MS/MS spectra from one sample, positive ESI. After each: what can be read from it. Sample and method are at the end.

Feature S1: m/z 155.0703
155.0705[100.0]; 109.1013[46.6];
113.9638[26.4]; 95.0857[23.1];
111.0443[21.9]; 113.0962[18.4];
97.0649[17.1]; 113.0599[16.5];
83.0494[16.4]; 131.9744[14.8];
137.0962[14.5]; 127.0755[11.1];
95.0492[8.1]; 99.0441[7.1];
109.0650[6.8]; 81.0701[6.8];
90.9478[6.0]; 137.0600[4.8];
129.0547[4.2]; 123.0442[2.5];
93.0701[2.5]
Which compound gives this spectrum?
The ion is C8H11O3+. Retention time: 7.6 min.
Peak formulas, by exact mass: 81.0701 = C6H9+ (loss of C2H2O3); 83.0494 = C5H7O+ (loss of C3H4O2); 93.0701 = C7H9+ (loss of CH2O3); 95.0492 = C6H7O+ (loss of C2H4O2); 97.0649 = C6H9O+ (loss of C2H2O2); 99.0441 = C5H7O2+ (loss of C3H4O); 109.0650 = C7H9O+ (loss of CH2O2); 111.0443 = C6H7O2+ (loss of C2H4O); 113.0599 = C6H9O2+ (loss of C2H2O); 123.0442 = C7H7O2+ (loss of CH4O); 127.0755 = C7H11O2+ (loss of CO); 129.0547 = C6H9O3+ (loss of C2H2); 137.0600 = C8H9O2+ (loss of H2O); 155.0705 = precursor

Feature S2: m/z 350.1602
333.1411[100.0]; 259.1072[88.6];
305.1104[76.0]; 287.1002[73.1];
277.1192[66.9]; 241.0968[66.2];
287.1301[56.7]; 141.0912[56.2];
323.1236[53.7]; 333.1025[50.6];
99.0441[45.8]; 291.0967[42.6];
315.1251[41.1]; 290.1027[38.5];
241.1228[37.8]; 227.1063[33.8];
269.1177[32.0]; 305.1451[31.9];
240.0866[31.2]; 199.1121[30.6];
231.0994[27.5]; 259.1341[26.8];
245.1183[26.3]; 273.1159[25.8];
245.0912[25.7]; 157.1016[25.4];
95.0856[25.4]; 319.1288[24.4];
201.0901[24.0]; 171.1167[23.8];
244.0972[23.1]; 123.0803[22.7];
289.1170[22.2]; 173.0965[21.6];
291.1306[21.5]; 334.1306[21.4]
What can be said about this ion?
Low-mass fragments fit 171.1167 C13H15+, 157.1016 C12H13+, 141.0912 C8H13O2+, 123.0803 C8H11O+, 99.0441 C5H7O2+, 95.0856 C7H11+. Retention time: 3.8 min.

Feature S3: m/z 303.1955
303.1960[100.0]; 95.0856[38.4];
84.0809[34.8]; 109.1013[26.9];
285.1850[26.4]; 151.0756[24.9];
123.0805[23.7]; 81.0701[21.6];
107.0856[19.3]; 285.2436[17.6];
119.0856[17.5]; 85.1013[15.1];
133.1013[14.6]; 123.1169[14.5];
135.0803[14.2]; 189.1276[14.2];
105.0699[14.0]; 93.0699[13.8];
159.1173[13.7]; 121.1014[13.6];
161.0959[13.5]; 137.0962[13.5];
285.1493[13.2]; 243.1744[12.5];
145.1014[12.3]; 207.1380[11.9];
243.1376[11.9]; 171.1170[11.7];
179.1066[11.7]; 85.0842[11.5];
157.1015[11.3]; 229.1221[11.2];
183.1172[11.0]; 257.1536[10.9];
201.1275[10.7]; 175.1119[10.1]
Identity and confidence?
Neutral losses: H2O to 285.1850, C2H6O to 257.1536, C2H4O2 to 243.1744. Low-mass fragments fit 171.1170 C13H15+, 161.0959 C11H13O+, 159.1173 C12H15+, 157.1015 C12H13+, 151.0756 C9H11O2+, 137.0962 C9H13O+, 135.0803 C9H11O+, 133.1013 C10H13+, 123.1169 C9H15+, 123.0805 C8H11O+, 121.1014 C9H13+, 119.0856 C9H11+, 109.1013 C8H13+, 107.0856 C8H11+, 105.0699 C8H9+, 95.0856 C7H11+, 93.0699 C7H9+, 85.1013 C6H13+, 84.0809 C5H10N+, 81.0701 C6H9+. Possible markers: 84.0809 (lysine or pipecolate immonium). Retention time: 9.6 min.

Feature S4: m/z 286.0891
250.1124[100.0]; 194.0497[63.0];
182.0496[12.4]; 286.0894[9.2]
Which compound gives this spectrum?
C11H17ClN5S+; most likely C11H16ClN5S as [M+H]+. No structure assigned. Retention time: 7.7 min.
Peak formulas, by exact mass: 182.0496 = C6H8N5S+; 194.0497 = C7H8N5S+ (loss of C4H9Cl); 250.1124 = C11H16N5S+ (loss of HCl); 286.0894 = precursor

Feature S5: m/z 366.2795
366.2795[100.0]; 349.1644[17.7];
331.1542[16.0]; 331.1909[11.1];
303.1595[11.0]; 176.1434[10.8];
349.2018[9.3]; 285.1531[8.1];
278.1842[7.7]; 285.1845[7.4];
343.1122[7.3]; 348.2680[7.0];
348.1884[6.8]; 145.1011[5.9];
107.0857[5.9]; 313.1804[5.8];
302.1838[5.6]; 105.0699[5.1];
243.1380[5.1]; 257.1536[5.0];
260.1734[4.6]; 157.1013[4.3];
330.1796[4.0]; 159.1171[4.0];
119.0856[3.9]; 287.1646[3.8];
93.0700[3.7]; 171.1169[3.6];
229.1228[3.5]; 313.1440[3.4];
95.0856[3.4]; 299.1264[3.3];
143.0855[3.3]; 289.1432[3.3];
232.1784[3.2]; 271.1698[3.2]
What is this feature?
Low-mass fragments fit 171.1169 C13H15+, 159.1171 C12H15+, 157.1013 C12H13+, 143.0855 C11H11+, 119.0856 C9H11+, 107.0857 C8H11+, 105.0699 C8H9+, 95.0856 C7H11+, 93.0700 C7H9+. Retention time: 7.7 min.

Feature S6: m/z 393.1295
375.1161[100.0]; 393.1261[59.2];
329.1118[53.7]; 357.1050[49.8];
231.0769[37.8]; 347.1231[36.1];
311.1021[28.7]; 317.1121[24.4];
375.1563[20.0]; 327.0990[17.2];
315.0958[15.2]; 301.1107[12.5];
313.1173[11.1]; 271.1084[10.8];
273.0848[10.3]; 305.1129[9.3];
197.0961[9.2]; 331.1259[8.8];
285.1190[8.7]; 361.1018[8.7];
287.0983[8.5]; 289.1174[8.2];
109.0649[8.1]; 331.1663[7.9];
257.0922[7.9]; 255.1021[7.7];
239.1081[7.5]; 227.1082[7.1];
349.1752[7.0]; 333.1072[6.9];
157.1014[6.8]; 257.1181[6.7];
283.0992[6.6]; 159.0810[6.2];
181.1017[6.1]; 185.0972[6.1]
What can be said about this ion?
Neutral losses: CH2O2 to 347.1231, C6H10O5 to 231.0769. Low-mass fragments fit 157.1014 C12H13+, 109.0649 C7H9O+. Retention time: 2.7 min.

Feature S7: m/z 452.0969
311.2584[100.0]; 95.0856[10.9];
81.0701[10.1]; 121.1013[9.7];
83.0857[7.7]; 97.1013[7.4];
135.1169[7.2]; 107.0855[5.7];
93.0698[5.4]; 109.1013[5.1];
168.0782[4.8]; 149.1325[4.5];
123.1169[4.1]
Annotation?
Low-mass fragments fit 135.1169 C10H15+, 121.1013 C9H13+, 109.1013 C8H13+, 107.0855 C8H11+, 97.1013 C7H13+, 95.0856 C7H11+, 93.0698 C7H9+, 83.0857 C6H11+, 81.0701 C6H9+. Retention time: 9.7 min.

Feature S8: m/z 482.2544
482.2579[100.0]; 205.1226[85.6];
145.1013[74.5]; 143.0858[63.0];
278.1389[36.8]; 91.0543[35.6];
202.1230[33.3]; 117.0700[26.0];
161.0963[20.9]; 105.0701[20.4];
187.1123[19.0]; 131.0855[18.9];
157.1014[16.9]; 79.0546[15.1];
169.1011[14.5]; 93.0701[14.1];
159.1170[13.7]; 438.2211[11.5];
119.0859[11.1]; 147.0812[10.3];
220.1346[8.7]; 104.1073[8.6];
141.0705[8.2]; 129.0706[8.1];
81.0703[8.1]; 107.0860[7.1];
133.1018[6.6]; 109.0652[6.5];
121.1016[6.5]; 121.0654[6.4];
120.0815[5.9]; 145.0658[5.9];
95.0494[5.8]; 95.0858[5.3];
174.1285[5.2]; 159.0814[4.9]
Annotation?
Tentative formulas, best first: C28H36NO6+, score 0.82. Under C28H36NO6+: peaks explained: 278.1389 C15H20NO4+, 205.1226 C13H17O2+, 202.1230 C13H16NO+, 187.1123 C13H15O+, 174.1285 C12H16N+, 169.1011 C13H13+, 161.0963 C11H13O+, 159.1170 C12H15+, 159.0814 C11H11O+, 157.1014 C12H13+, 147.0812 C10H11O+, 145.0658 C10H9O+, 143.0858 C11H11+, 141.0705 C11H9+, 133.1018 C10H13+, 131.0855 C10H11+, 129.0706 C10H9+, 121.1016 C9H13+, 121.0654 C8H9O+, 120.0815 C8H10N+, 119.0859 C9H11+, 117.0700 C9H9+, 109.0652 C7H9O+, 107.0860 C8H11+, 105.0701 C8H9+, 104.1073 C5H14NO+, 95.0858 C7H11+, 95.0494 C6H7O+, 93.0701 C7H9+, 91.0543 C7H7+, 81.0703 C6H9+, 79.0546 C6H7+. Retention time: 9.0 min.

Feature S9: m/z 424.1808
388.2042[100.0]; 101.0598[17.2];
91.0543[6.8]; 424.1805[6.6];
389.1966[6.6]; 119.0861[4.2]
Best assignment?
Neutral losses: HCl to 388.2042. Low-mass fragments fit 101.0598 C5H9O2+, 91.0543 C7H7+. Retention time: 8.3 min.

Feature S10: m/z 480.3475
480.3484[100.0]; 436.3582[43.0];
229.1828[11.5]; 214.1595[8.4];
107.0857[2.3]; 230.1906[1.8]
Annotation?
Ion formula probably C31H46NO3+. Retention time: 9.4 min.
Peak formulas, by exact mass: 107.0857 = C8H11+; 214.1595 = C15H20N+; 229.1828 = C16H23N+•; 230.1906 = C16H24N+; 436.3582 = C30H46NO+ (loss of CO2); 480.3484 = precursor
Chance of each structure for C31H45NO3 [M+H]+: 0.27 CC1(C)CCC2(C(=O)O)CCC3(C)C(=CCC4C5(C)Cc6cnoc6C(C)(C)C5CCC43C)C2C1; 0.14 CC1CCC2(C(=O)O)CCC3(C)C(=CCC4C5(C)Cc6cnoc6C(C)(C)C5CCC43C)C2C1C; 0.59 not listed

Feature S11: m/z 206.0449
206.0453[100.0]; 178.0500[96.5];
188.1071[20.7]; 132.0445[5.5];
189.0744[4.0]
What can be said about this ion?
Likely xanthurenic acid, O=C(O)c1cc(O)c2cccc(O)c2n1 (C10H7NO4, [M+H]+). A better scan would help confirm this. Retention time: 2.7 min.
Peak formulas, by exact mass: 132.0445 = C8H6NO+ (loss of C2H2O3); 178.0500 = C9H8NO3+ (loss of CO); 206.0453 = precursor
Chance of each structure for C10H7NO4 [M+H]+: 0.70 xanthurenic acid, O=C(O)c1cc(O)c2cccc(O)c2n1; 0.30 not listed

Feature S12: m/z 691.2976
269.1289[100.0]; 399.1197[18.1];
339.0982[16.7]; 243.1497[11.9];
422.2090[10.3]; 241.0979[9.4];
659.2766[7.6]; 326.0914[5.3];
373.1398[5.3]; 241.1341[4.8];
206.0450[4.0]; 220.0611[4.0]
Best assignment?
Ion formula probably C36H43N4O10+. Retention time: 9.1 min.
Peak formulas, by exact mass: 206.0450 = C10H8NO4+; 220.0611 = C11H10NO4+; 241.0979 = C14H13N2O2+; 241.1341 = C15H17N2O+; 243.1497 = C15H19N2O+; 269.1289 = C16H17N2O2+; 339.0982 = C18H15N2O5+; 373.1398 = C19H21N2O6+; 399.1197 = C20H19N2O7+

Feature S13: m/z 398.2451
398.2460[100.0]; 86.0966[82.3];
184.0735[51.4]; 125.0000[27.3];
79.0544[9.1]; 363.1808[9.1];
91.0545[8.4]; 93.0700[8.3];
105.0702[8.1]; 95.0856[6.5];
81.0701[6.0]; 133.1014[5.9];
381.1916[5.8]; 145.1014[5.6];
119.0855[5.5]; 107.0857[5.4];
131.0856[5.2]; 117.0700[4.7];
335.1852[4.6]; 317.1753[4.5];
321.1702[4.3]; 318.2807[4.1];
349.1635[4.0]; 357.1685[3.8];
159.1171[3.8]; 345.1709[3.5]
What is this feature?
Ion formula probably C21H37NO4P+. Retention time: 8.2 min.
Peak formulas, by exact mass: 79.0544 = C6H7+; 81.0701 = C6H9+; 86.0966 = C5H12N+; 91.0545 = C7H7+; 93.0700 = C7H9+; 95.0856 = C7H11+; 105.0702 = C8H9+; 107.0857 = C8H11+; 117.0700 = C9H9+; 119.0855 = C9H11+; 125.0000 = C2H6O4P+; 131.0856 = C10H11+; 133.1014 = C10H13+; 159.1171 = C12H15+; 184.0735 = C5H15NO4P+; 398.2460 = precursor

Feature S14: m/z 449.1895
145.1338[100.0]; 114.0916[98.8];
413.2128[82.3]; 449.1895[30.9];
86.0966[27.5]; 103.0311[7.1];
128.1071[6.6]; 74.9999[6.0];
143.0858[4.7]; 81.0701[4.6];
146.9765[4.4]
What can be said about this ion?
Neutral losses: HCl to 413.2128. Low-mass fragments fit 145.1338 C7H17N2O+, 128.1071 C7H14NO+, 114.0916 C6H12NO+, 86.0966 C5H12N+. Possible markers: 86.0966 (leucine or isoleucine immonium). Retention time: 9.2 min.

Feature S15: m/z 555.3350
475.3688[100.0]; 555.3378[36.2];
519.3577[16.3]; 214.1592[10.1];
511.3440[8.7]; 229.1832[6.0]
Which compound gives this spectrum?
Neutral losses: HCl to 519.3577, HPO3 to 475.3688. Tentative formulas, best first: C33H48ClN2O3+, score 0.10. Retention time: 9.0 min.

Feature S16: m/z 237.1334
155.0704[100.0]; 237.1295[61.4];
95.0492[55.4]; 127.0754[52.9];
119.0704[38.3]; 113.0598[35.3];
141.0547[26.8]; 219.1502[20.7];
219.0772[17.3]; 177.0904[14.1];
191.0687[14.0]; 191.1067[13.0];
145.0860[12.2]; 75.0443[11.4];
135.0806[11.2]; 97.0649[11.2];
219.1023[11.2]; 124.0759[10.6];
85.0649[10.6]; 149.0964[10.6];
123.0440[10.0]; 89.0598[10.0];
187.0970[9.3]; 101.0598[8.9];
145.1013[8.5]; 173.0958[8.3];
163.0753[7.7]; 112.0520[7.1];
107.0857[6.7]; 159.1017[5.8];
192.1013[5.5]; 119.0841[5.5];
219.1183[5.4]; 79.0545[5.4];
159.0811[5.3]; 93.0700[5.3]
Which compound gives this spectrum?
Tentative formulas, best first: C10H21O6+, score 0.61. Top candidate: [M+H]+ of C10H20O6. Under C10H21O6+: fragment formulas: 187.0970 C9H15O4+, 159.1017 C8H15O3+, 155.0704 C8H11O3+, 141.0547 C7H9O3+, 135.0806 C9H11O+, 127.0754 C7H11O2+, 123.0440 C7H7O2+, 119.0704 C5H11O3+, 113.0598 C6H9O2+, 107.0857 C8H11+, 101.0598 C5H9O2+, 97.0649 C6H9O+, 95.0492 C6H7O+, 93.0700 C7H9+, 89.0598 C4H9O2+, 85.0649 C5H9O+, 79.0545 C6H7+, 75.0443 C3H7O2+. Retention time: 3.6 min.

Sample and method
Source given for the study: environmental samples
Instrument: Q Exactive
Run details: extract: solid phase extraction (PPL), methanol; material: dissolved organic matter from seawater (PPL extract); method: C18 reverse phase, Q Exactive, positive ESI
Data set: Lab ETNP 2017 and 2018
Keywords: DOM, marine metabolomes
